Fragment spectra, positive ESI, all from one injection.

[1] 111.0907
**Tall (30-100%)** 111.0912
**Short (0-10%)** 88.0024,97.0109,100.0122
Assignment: Composition C6H11N2+; not identified further. A better scan would help confirm this. Eluted at 859 s.

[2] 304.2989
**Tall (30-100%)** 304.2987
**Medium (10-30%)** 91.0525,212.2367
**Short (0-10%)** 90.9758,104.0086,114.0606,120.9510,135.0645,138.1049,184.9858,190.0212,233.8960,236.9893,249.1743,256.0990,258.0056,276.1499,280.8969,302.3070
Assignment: Composition C21H38N+; not identified further. Eluted at 857 s.

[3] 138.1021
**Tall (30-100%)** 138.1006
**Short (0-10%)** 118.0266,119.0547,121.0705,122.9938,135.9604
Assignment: Tentative composition C7H12N3+. Eluted at 854 s.

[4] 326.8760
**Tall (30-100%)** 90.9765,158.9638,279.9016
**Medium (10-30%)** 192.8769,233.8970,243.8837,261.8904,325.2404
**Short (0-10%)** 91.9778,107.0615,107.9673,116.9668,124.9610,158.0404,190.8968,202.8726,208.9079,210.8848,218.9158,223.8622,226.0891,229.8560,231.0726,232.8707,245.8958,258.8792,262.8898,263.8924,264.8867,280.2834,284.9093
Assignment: Reads as inorganic or metal-containing ion. A better scan would help confirm this. Confidence 0.78. Eluted at 862 s.

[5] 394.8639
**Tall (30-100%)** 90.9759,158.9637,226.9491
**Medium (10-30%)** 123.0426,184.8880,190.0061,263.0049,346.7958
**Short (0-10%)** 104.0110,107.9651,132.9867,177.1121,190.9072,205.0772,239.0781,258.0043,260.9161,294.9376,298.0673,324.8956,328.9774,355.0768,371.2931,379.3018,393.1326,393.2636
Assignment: Reads as inorganic or metal-containing ion. Confidence 0.80. Eluted at 856 s.

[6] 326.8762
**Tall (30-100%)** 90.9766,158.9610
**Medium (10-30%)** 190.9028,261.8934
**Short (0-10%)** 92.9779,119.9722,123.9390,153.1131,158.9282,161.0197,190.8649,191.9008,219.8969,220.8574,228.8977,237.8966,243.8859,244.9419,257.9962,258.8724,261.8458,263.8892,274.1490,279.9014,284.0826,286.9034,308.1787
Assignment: Reads as inorganic or metal-containing ion. Confidence 0.80. Eluted at 860 s.

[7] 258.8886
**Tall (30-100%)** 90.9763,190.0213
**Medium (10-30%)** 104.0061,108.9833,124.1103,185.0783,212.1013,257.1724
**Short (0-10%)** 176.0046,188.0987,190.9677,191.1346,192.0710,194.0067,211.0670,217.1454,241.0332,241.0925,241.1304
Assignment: Probably not a sample metabolite as such: salt cluster ion, CH5O4Cl2Na3K+. A better scan would help confirm this. Confidence 0.93. Eluted at 855 s.

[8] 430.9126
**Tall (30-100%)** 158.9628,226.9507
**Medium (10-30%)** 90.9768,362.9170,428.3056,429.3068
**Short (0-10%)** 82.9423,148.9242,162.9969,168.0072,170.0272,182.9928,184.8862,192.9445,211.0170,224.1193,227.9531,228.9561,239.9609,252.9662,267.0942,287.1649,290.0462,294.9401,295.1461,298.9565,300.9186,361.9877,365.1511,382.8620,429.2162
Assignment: Reads as inorganic or metal-containing ion. Confidence 0.80. Eluted at 860 s.

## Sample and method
Acquired on: maXis
Run type: pooled QC
Dataset: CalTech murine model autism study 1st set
